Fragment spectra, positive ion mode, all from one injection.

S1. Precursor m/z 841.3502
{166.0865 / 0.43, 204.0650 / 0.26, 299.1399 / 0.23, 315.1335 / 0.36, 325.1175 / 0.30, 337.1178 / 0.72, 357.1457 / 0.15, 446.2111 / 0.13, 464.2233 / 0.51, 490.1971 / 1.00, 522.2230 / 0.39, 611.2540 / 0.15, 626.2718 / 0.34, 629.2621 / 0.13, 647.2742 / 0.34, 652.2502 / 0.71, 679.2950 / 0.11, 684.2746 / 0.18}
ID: [M+H]+ of C41H52N4O15; a weak lead is COC(=O)C1C(=O)c2c([nH]c(Cc3[nH]c(C=O)c(C)c3CCOC3OC(CO)C(O)C(O)C3O)c2C)C1c1[nH]c(CC2NC(=O)C(C(O)CO)=C2C)c(C)c1CCC(=O)O or something close to it. It comes off at 4.6 min.
Fragment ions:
- 166.0865 C9H12NO2+
- 204.0650 C11H10NO3+
- 299.1399 C17H19N2O3+
- 315.1335 C17H19N2O4+
- 337.1178 C19H17N2O4+
- 357.1457 C19H21N2O5+
- 490.1971 C27H28N3O6+
- 522.2230 C28H32N3O7+
- 626.2718 C32H40N3O10+
- 647.2742 C39H39N2O7+
- 652.2502 C33H38N3O11+
- 684.2746 C31H44N2O15+•
Ranked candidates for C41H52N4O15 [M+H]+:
- COC(=O)C1C(=O)c2c([nH]c(Cc3[nH]c(C=O)c(C)c3CCOC3OC(CO)C(O)C(O)C3O)c2C)C1c1[nH]c(CC2NC(=O)C(C(O)CO)=C2C)c(C)c1CCC(=O)O, p=0.67
- other, p=0.33

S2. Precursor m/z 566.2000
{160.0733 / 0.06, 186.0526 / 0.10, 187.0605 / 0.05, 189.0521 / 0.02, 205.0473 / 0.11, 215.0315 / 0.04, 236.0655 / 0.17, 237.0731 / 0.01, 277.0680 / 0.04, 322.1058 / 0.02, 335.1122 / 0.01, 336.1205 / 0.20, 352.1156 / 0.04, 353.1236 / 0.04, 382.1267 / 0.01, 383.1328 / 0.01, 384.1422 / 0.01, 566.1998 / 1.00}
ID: Ion C28H33NNaO10+, likely [M+Na]+ of C28H33NO10; structure open. It comes off at 4.8 min.
Fragment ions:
- 160.0733 C8H11NNaO+
- 186.0526 C9H9NNaO2+
- 187.0605 C8H11O5+
- 189.0521 C9H10NaO3+
- 205.0473 C9H10NaO4+
- 215.0315 C10H8NaO4+
- 236.0655 C10H13NaO5+•
- 237.0731 C10H14NaO5+
- 277.0680 C12H14NaO6+
- 322.1058 C17H17NNaO4+
- 335.1122 C17H19O7+
- 336.1205 C18H19NNaO4+
- 352.1156 C18H19NNaO5+
- 353.1236 C17H21O8+
- 382.1267 C19H21NNaO6+
- 383.1328 C16H24NaO9+
- 384.1422 C19H23NNaO6+
- 566.1998 C28H33NNaO10+ precursor

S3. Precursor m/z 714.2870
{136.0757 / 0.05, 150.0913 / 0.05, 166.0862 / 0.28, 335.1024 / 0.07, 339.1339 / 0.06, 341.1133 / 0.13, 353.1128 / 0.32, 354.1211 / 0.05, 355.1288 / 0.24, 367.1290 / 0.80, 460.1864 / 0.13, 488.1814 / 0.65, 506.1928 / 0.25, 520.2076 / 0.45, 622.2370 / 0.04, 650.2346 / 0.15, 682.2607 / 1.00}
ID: Ion C35H44N3O13+, likely [M+H]+ of C35H43N3O13; structure open. It comes off at 4.5 min.
Fragment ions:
- 136.0757 C8H10NO+
- 150.0913 C9H12NO+
- 166.0862 C9H12NO2+
- 335.1024 C19H15N2O4+
- 339.1339 C19H19N2O4+
- 341.1133 C18H17N2O5+
- 353.1128 C19H17N2O5+
- 355.1288 C19H19N2O5+
- 367.1290 C20H19N2O5+
- 460.1864 C26H26N3O5+
- 488.1814 C27H26N3O6+
- 506.1928 C27H28N3O7+
- 520.2076 C28H30N3O7+
- 650.2346 C33H36N3O11+ (C2H8O2 lost)
- 682.2607 C34H40N3O12+ (CH4O lost)

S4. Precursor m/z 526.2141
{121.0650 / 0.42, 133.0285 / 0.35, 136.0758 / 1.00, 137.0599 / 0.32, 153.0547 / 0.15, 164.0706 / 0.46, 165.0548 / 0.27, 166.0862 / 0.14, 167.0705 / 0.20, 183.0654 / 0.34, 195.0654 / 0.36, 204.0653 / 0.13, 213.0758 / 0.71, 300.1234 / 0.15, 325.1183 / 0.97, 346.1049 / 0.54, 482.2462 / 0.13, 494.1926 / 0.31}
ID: By mass alone: 167.0705 C9H11O3+, 153.0547 C8H9O3+, 137.0599 C8H9O2+, 136.0758 C8H10NO+, 121.0650 C8H9O+. Possible markers: 136.0758 (tyrosine immonium). It comes off at 4.8 min.

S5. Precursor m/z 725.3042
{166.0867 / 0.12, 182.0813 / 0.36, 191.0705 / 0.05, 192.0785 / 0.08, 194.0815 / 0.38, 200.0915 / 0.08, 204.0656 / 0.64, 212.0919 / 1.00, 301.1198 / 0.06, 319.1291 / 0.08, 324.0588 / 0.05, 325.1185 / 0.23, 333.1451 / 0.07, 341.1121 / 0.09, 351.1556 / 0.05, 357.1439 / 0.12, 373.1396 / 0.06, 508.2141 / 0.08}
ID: Candidate ion formulas, none certain: C39H46N2NaO10+ 0.13. By mass alone: 166.0867 C9H12NO2+. It comes off at 4.7 min.

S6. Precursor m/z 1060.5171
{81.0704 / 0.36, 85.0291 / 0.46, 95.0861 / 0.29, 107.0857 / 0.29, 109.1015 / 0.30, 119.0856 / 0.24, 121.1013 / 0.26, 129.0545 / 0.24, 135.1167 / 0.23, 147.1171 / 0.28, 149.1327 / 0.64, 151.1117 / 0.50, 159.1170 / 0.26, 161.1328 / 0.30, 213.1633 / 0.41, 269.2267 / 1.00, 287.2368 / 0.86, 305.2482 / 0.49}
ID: By mass alone: 161.1328 C12H17+, 159.1170 C12H15+, 151.1117 C10H15O+, 149.1327 C11H17+, 147.1171 C11H15+, 135.1167 C10H15+, 129.0545 C6H9O3+, 121.1013 C9H13+, 119.0856 C9H11+, 109.1015 C8H13+, 107.0857 C8H11+, 95.0861 C7H11+, 81.0704 C6H9+. It comes off at 4.9 min.

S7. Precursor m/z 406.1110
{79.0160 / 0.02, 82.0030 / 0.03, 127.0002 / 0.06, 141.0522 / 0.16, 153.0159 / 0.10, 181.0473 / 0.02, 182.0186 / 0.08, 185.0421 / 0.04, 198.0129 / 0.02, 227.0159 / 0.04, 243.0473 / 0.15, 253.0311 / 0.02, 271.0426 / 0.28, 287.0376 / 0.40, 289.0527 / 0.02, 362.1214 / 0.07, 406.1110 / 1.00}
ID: Candidate ion formulas, none certain: C17H21NNaO9+ 0.44. Neutral losses: CO2 to 362.1214. It comes off at 4.9 min.

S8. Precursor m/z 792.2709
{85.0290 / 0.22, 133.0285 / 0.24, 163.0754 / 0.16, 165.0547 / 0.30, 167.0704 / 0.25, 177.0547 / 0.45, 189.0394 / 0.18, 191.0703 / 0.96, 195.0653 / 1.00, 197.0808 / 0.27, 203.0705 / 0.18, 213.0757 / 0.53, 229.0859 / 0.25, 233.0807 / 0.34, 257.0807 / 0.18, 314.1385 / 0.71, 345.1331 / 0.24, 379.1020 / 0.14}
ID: Best ion formula, uncertain: C37H46NO18+. It comes off at 4.3 min.
Fragment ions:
- 85.0290 C4H5O2+
- 133.0285 C8H5O2+
- 163.0754 C10H11O2+
- 165.0547 C9H9O3+
- 167.0704 C9H11O3+
- 177.0547 C10H9O3+
- 189.0394 C7H9O6+
- 191.0703 C11H11O3+
- 195.0653 C10H11O4+
- 197.0808 C10H13O4+
- 203.0705 C12H11O3+
- 213.0757 C10H13O5+
- 229.0859 C14H13O3+
- 233.0807 C13H13O4+
- 257.0807 C15H13O4+
- 314.1385 C18H20NO4+
- 345.1331 C19H21O6+
- 379.1020 C18H19O9+

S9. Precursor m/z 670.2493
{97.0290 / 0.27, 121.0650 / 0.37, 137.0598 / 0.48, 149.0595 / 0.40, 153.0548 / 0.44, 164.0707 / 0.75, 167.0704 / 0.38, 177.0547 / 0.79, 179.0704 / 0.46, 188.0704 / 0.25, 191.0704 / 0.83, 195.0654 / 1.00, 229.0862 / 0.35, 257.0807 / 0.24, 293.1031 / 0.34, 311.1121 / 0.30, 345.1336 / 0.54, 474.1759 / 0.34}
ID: Best ion formula, uncertain: C34H40NO13+. Another ion of the same compound would help confirm this. It comes off at 4.9 min.
Fragment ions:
- 97.0290 C5H5O2+
- 121.0650 C8H9O+
- 137.0598 C8H9O2+
- 149.0595 C9H9O2+
- 153.0548 C8H9O3+
- 164.0707 C9H10NO2+
- 167.0704 C9H11O3+
- 177.0547 C10H9O3+
- 179.0704 C10H11O3+
- 188.0704 C11H10NO2+
- 191.0704 C11H11O3+
- 195.0654 C10H11O4+
- 229.0862 C14H13O3+
- 257.0807 C15H13O4+
- 293.1031 C15H17O6+
- 311.1121 C15H19O7+
- 345.1336 C19H21O6+
- 474.1759 C24H28NO9+

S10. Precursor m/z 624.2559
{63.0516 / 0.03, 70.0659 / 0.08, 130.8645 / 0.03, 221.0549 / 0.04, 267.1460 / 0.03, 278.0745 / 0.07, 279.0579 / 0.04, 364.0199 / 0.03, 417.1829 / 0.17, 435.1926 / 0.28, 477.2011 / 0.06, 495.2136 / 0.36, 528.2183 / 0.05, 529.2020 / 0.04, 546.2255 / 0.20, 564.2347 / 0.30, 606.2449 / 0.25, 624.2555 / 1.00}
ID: Neutral losses: H2O to 606.2449, C2H4O2 to 564.2347, C5H7NO3 to 495.2136. It comes off at 4.3 min.

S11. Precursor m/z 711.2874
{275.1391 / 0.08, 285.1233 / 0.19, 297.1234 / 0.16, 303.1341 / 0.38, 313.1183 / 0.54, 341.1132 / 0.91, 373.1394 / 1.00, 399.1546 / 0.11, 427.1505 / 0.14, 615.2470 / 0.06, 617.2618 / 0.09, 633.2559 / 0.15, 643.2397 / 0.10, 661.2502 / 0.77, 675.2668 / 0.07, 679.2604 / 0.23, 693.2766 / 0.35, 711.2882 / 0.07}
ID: Best ion formula, uncertain: C35H43N4O12+. It comes off at 4.7 min.
Fragment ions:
- 275.1391 C15H19N2O3+
- 285.1233 C16H17N2O3+
- 297.1234 C17H17N2O3+
- 303.1341 C16H19N2O4+
- 313.1183 C17H17N2O4+
- 341.1132 C18H17N2O5+
- 373.1394 C19H21N2O6+
- 399.1546 C21H23N2O6+
- 427.1505 C22H23N2O7+
- 615.2470 C33H35N4O8+ (C2H8O4 lost)
- 633.2559 C33H37N4O9+ (C2H6O3 lost)
- 643.2397 C34H35N4O9+ (CH8O3 lost)
- 661.2502 C34H37N4O10+ (CH6O2 lost)
- 675.2668 C35H39N4O10+ (2 H2O lost)
- 679.2604 C34H39N4O11+ (CH4O lost)
- 693.2766 C35H41N4O11+ (H2O lost)
- 711.2882 C35H43N4O12+ precursor

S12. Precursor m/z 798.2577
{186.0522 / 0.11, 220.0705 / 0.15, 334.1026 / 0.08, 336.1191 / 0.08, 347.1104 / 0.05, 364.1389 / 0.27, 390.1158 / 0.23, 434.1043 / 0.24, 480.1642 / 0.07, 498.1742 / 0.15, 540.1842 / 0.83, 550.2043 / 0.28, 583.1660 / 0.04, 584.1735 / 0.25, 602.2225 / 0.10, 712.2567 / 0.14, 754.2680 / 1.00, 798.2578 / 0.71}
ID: Ion C37H45NNaO17+, likely [M+Na]+ of C37H45NO17; structure open. It comes off at 4.9 min.
Fragment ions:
- 186.0522 C9H9NNaO2+
- 220.0705 C10H13NaO4+•
- 347.1104 C16H20NaO7+
- 364.1389 C18H22NO7+
- 390.1158 C17H21NNaO8+
- 434.1043 C15H23NaO13+•
- 480.1642 C24H27NNaO8+
- 498.1742 C24H29NNaO9+
- 540.1842 C26H31NNaO10+
- 550.2043 C28H33NNaO9+
- 584.1735 C27H31NNaO12+
- 712.2567 C34H43NNaO14+ (C3H2O3 lost)
- 754.2680 C36H45NNaO15+ (CO2 lost)
- 798.2578 C37H45NNaO17+ precursor

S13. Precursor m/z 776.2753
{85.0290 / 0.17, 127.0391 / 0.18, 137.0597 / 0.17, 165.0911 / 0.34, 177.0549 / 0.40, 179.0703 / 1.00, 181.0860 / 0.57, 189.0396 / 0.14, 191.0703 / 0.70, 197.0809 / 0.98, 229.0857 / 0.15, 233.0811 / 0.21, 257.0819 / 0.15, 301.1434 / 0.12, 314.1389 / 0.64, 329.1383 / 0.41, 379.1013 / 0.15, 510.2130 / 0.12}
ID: Ion C37H46NO17+, likely [M+H]+ of C37H45NO17; structure open. It comes off at 4.9 min.
Fragment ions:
- 85.0290 C4H5O2+
- 127.0391 C6H7O3+
- 137.0597 C8H9O2+
- 165.0911 C10H13O2+
- 177.0549 C10H9O3+
- 179.0703 C10H11O3+
- 181.0860 C10H13O3+
- 189.0396 C7H9O6+
- 191.0703 C11H11O3+
- 197.0809 C10H13O4+
- 229.0857 C14H13O3+
- 233.0811 C13H13O4+
- 257.0819 C15H13O4+
- 301.1434 C18H21O4+
- 314.1389 C18H20NO4+
- 329.1383 C19H21O5+
- 510.2130 C28H32NO8+

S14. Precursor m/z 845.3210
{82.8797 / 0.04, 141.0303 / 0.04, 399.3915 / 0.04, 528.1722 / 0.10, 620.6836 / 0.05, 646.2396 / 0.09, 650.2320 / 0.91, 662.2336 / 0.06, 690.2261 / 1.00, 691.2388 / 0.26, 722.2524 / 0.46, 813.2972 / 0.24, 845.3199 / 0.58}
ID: Ion C41H50N4NaO14+, likely [M+Na]+ of C41H50N4O14; structure open. Another ion of the same compound would help confirm this. It comes off at 5.1 min.
Fragment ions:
- 528.1722 C23H30NO13+
- 650.2320 C31H37N3NaO11+
- 690.2261 C33H37N3NaO12+
- 722.2524 C34H41N3NaO13+
- 813.2972 C40H46N4NaO13+ (CH4O lost)
- 845.3199 C41H50N4NaO14+ precursor

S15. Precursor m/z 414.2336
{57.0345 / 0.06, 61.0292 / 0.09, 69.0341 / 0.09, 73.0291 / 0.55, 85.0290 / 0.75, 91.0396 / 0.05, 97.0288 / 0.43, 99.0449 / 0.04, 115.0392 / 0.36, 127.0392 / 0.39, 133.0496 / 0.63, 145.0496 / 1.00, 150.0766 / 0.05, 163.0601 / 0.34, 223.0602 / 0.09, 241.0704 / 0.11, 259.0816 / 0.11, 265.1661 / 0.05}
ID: [M+NH4]+ of C17H32O10; a weak lead is hexyl 6-O-pentopyranosylhexopyranoside, CCCCCCOC1OC(COC2OCC(O)C(O)C2O)C(O)C(O)C1O or something close to it. Likely class: Fatty Acyls. It comes off at 4.4 min.
Fragment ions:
- 57.0345 C3H5O+
- 61.0292 C2H5O2+
- 69.0341 C4H5O+
- 73.0291 C3H5O2+
- 85.0290 C4H5O2+
- 91.0396 C3H7O3+
- 97.0288 C5H5O2+
- 99.0449 C5H7O2+
- 115.0392 C5H7O3+
- 127.0392 C6H7O3+
- 133.0496 C5H9O4+
- 145.0496 C6H9O4+
- 150.0766 C5H12NO4+
- 163.0601 C6H11O5+
- 223.0602 C11H11O5+
Ranked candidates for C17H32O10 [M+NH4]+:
- hexyl 6-O-pentopyranosylhexopyranoside, CCCCCCOC1OC(COC2OCC(O)C(O)C2O)C(O)C(O)C1O, p=0.42
- 1-Hexanol arabinosylglucoside, CCCCCCOC1OC(COC2OC(CO)C(O)C2O)C(O)C(O)C1O, p=0.09
- other, p=0.49

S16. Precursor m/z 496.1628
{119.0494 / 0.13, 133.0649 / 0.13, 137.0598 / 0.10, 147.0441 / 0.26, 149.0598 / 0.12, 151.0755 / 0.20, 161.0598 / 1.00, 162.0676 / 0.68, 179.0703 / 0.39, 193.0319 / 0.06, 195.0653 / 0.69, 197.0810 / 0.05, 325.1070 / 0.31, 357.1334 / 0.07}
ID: Candidate ion formulas, none certain: C23H30NO9S+ 0.20. It comes off at 4.4 min.

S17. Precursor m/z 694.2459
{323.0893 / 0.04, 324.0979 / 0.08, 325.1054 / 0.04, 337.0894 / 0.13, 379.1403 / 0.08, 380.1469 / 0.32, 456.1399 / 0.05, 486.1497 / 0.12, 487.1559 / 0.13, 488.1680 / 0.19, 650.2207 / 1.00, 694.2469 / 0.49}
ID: Ion C34H41NNaO13+, likely [M+Na]+ of C34H41NO13; structure open. Another ion of the same compound would help confirm this. It comes off at 4.6 min.
Fragment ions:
- 323.0893 C17H16NaO5+
- 325.1054 C17H18NaO5+
- 337.0894 C14H18NaO8+
- 379.1403 C19H23O8+
- 380.1469 C20H23NNaO5+
- 486.1497 C23H27NaO10+•
- 488.1680 C26H27NNaO7+
- 650.2207 C32H37NNaO12+ (C2H4O lost)
- 694.2469 C34H41NNaO13+ precursor

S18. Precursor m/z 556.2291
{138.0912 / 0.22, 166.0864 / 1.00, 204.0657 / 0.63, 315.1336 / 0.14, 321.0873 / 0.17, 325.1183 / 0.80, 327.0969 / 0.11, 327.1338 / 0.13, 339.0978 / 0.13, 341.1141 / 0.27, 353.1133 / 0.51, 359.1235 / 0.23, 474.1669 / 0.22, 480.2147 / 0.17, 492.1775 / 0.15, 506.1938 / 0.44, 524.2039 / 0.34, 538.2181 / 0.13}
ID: Ion C28H34N3O9+, likely [M+H]+ of C28H33N3O9; structure open. It comes off at 4.7 min.
Fragment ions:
- 138.0912 C8H12NO+
- 166.0864 C9H12NO2+
- 204.0657 C11H10NO3+
- 315.1336 C17H19N2O4+
- 321.0873 C18H13N2O4+
- 325.1183 C18H17N2O4+
- 327.0969 C17H15N2O5+
- 327.1338 C18H19N2O4+
- 339.0978 C18H15N2O5+
- 341.1141 C18H17N2O5+
- 353.1133 C19H17N2O5+
- 359.1235 C18H19N2O6+
- 474.1669 C26H24N3O6+ (C2H10O3 lost)
- 492.1775 C26H26N3O7+ (C2H8O2 lost)
- 506.1938 C27H28N3O7+ (CH6O2 lost)
- 524.2039 C27H30N3O8+ (CH4O lost)
- 538.2181 C28H32N3O8+ (H2O lost)

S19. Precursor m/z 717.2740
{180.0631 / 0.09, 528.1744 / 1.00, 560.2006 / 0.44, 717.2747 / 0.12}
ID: Ion C35H42N4NaO11+, likely [M+Na]+ of C35H42N4O11; structure open. Another ion of the same compound would help confirm this. It comes off at 4.8 min.
Fragment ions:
- 180.0631 C7H11NNaO3+
- 528.1744 C27H27N3NaO7+
- 560.2006 C28H31N3NaO8+
- 717.2747 C35H42N4NaO11+ precursor

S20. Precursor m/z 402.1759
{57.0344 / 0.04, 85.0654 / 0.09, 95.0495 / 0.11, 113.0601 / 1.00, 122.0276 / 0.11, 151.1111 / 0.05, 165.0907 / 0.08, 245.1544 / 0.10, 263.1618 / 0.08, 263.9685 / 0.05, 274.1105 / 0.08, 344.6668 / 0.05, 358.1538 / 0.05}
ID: Best ion formula, uncertain: C18H28NO9+. It comes off at 4.5 min.
Fragment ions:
- 57.0344 C3H5O+
- 85.0654 C5H9O+
- 95.0495 C6H7O+
- 113.0601 C6H9O2+
- 151.1111 C10H15O+
- 165.0907 C10H13O2+
- 245.1544 C16H21O2+

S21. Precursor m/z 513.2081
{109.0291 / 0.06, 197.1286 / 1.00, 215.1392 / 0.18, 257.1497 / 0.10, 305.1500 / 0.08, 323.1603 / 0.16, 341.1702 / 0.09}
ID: Best ion formula, uncertain: C23H33N2O11+. Another ion of the same compound would help confirm this. It comes off at 4.8 min.
Fragment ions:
- 109.0291 C6H5O2+
- 197.1286 C10H17N2O2+
- 215.1392 C10H19N2O3+
- 257.1497 C12H21N2O4+
- 305.1500 C16H21N2O4+
- 323.1603 C16H23N2O5+
- 341.1702 C16H25N2O6+

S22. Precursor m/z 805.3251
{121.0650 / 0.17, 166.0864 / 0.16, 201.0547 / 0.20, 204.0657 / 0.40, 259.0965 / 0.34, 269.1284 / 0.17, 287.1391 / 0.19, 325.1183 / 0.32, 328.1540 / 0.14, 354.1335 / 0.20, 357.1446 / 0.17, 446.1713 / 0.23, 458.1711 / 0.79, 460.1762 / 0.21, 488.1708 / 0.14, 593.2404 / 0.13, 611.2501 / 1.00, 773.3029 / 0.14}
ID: By mass alone: 121.0650 C8H9O+. It comes off at 5.0 min.

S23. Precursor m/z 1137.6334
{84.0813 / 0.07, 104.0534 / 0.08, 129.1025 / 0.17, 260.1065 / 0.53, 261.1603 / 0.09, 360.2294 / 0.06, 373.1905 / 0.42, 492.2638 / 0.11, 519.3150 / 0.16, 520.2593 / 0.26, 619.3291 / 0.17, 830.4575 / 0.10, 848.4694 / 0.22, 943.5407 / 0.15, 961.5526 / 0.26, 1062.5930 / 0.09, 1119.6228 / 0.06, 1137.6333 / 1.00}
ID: [M+H]+ of C52H88N12O14S; a weak lead is CCC(C)C(NC(=O)C(CCC(N)=O)NC(=O)C(N)CCSC)C(=O)NC(Cc1ccccc1)C(=O)NC(C(=O)NC(CCCCN)C(=O)NC(C(=O)NC(CC(C)C)C(=O)NC(C(=O)NCC(=O)O)C(C)O)C(C)O)C(C)C or something close to it. It comes off at 4.3 min.
Fragment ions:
- 84.0813 C5H10N+
- 104.0534 C4H10NS+
- 129.1025 C6H13N2O+
- 1062.5930 C51H84N9O13S+ (CH5N3O lost)
- 1119.6228 C52H87N12O13S+ (H2O lost)
- 1137.6333 C52H89N12O14S+ precursor

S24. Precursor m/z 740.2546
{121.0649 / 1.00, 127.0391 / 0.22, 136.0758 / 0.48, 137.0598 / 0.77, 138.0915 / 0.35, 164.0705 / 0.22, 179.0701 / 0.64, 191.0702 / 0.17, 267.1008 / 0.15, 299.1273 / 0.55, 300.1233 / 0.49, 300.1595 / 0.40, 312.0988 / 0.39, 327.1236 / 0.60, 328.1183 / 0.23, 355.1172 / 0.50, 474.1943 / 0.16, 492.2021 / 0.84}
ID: Best ion formula, uncertain: C37H42NO15+. Another ion of the same compound would help confirm this. It comes off at 4.9 min.
Fragment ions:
- 121.0649 C8H9O+
- 127.0391 C6H7O3+
- 136.0758 C8H10NO+
- 137.0598 C8H9O2+
- 138.0915 C8H12NO+
- 164.0705 C9H10NO2+
- 179.0701 C10H11O3+
- 191.0702 C11H11O3+
- 299.1273 C18H19O4+
- 300.1233 C17H18NO4+
- 300.1595 C18H22NO3+
- 312.0988 C18H16O5+•
- 327.1236 C19H19O5+
- 328.1183 C18H18NO5+
- 355.1172 C20H19O6+
- 492.2021 C28H30NO7+

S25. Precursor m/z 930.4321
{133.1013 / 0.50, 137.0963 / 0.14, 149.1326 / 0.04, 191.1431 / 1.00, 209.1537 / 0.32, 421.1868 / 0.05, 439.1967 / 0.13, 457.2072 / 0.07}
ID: Ion C44H68NO20+, likely [2M+NH4]+ of C22H32O10; structure open. Another ion of the same compound would help confirm this. It comes off at 5.0 min.
Fragment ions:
- 133.1013 C10H13+
- 137.0963 C9H13O+
- 149.1326 C11H17+
- 191.1431 C13H19O+
- 209.1537 C13H21O2+
- 421.1868 C22H29O8+
- 439.1967 C22H31O9+
- 457.2072 C22H33O10+

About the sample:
Species named by the depositors: Viridiplantae
Instrument: Orbitrap Fusion
Study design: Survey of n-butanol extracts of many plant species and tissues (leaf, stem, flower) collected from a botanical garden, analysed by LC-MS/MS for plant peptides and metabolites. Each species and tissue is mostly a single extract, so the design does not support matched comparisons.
Setting: botanical garden, adult live plants
Dataset: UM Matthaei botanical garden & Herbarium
Tags: Plant peptides
